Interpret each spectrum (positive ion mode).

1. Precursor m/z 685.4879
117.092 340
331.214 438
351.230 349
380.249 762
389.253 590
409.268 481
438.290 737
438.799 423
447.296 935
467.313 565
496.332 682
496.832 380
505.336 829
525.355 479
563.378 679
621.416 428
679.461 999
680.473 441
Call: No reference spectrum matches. No confident formula. By mass alone: 117.092 C6H13O2+. Elutes at 689 s.

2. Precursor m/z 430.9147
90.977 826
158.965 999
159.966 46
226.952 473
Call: Reads as salt cluster ion (C6H6O12Na7+). Confidence 0.84. Elutes at 731 s.

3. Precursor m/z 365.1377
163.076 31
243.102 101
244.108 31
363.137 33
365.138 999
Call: Ion formula probably C20H22NaO5+. This scan alone may not settle the call. Confidence 0.83. Elutes at 688 s.
Peak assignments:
- m/z 163.076 C10H11O2+
- m/z 243.102 C15H15O3+
- m/z 365.138 C20H22NaO5+ precursor

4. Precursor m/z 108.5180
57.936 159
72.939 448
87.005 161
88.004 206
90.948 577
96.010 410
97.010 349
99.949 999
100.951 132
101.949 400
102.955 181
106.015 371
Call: Likely inorganic or metal-containing ion. This scan alone may not settle the call. Confidence 0.76. Elutes at 734 s.

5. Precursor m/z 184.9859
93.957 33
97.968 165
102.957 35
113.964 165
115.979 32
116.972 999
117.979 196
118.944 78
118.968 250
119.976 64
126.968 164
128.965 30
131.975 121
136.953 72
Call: Likely inorganic or metal-containing ion. Confidence 0.80. Elutes at 734 s.

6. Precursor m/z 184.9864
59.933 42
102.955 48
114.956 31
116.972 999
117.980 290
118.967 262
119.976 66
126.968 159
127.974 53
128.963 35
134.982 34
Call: Likely inorganic or metal-containing ion. Confidence 0.80. Elutes at 685 s.

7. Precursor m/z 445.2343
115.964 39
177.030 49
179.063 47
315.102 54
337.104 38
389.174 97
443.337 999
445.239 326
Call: Ion formula probably C20H39NaO7P+. Another ion of the same compound would help confirm this. Much of the strong signal is not assigned to this ion. Elutes at 672 s.

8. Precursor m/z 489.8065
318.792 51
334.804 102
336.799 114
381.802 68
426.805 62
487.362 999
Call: Likely inorganic or metal-containing ion. Confidence 0.80. Elutes at 658 s.

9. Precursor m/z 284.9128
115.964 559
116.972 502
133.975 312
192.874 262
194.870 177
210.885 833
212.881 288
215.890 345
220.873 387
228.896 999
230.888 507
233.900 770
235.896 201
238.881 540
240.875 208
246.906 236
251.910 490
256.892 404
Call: Likely inorganic or metal-containing ion. Confidence 0.80. Elutes at 652 s.

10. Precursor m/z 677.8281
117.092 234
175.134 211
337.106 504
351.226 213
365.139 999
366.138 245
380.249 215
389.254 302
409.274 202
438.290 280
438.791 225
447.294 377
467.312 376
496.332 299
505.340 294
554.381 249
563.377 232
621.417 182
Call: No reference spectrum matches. No confident formula. By mass alone: 117.092 C6H13O2+. Elutes at 695 s.

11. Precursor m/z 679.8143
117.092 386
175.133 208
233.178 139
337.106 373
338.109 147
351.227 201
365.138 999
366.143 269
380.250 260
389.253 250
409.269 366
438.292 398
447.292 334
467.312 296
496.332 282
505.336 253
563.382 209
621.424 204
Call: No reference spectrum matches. No confident formula. By mass alone: 117.092 C6H13O2+. Elutes at 692 s.

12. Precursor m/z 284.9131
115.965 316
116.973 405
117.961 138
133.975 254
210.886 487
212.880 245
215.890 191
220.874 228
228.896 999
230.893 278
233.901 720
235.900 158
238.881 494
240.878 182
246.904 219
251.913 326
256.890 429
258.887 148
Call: Likely inorganic or metal-containing ion. Confidence 0.80. Elutes at 682 s.

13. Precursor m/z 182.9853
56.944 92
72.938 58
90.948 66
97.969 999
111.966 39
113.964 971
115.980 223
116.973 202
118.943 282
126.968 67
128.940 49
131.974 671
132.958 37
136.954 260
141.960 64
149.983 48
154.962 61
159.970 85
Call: Likely inorganic or metal-containing ion. Confidence 0.80. Elutes at 746 s.

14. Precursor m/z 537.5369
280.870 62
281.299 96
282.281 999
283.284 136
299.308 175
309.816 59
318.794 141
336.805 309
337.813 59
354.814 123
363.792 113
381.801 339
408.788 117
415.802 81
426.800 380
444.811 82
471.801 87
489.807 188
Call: [M+H]+ of C34H68N2O2; a weak lead is N-[2-(hexadecanoylamino)ethyl]hexadecanamide, CCCCCCCCCCCCCCCC(=O)NCCNC(=O)CCCCCCCCCCCCCCC or something close to it. Much of the strong signal is not assigned to this ion. Elutes at 681 s.

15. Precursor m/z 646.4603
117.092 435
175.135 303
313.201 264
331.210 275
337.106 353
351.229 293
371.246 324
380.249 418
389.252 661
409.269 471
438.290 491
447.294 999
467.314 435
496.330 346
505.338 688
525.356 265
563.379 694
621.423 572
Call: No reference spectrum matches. No confident formula. By mass alone: 117.092 C6H13O2+. Elutes at 656 s.

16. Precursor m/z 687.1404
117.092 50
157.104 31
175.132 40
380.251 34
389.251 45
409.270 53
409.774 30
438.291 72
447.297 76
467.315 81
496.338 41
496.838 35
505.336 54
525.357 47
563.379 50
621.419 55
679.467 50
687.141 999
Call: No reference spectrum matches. No confident formula. By mass alone: 117.092 C6H13O2+. Elutes at 688 s.

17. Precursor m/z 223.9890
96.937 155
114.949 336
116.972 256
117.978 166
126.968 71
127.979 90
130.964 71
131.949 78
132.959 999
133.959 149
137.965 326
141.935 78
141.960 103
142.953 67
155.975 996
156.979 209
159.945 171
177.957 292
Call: Likely inorganic or metal-containing ion. Confidence 0.80. Elutes at 728 s.

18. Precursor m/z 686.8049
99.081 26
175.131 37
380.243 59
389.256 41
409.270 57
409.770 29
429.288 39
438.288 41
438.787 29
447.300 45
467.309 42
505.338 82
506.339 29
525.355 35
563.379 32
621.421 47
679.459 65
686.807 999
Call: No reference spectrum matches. No confident formula. Elutes at 685 s.

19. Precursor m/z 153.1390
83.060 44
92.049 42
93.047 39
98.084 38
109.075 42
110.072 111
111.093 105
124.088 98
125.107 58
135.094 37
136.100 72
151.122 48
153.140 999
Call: Ion formula probably C9H17N2+. Elutes at 726 s.

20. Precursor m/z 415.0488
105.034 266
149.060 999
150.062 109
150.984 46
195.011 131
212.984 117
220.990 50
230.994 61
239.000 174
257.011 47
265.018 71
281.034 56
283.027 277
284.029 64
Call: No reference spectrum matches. Ranked ion formulas (unconfirmed): C20H15O8S+ (score 0.37, explains 89%). Elutes at 750 s.

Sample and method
Sample origin: Homo sapiens
Instrument: maXis
Preparation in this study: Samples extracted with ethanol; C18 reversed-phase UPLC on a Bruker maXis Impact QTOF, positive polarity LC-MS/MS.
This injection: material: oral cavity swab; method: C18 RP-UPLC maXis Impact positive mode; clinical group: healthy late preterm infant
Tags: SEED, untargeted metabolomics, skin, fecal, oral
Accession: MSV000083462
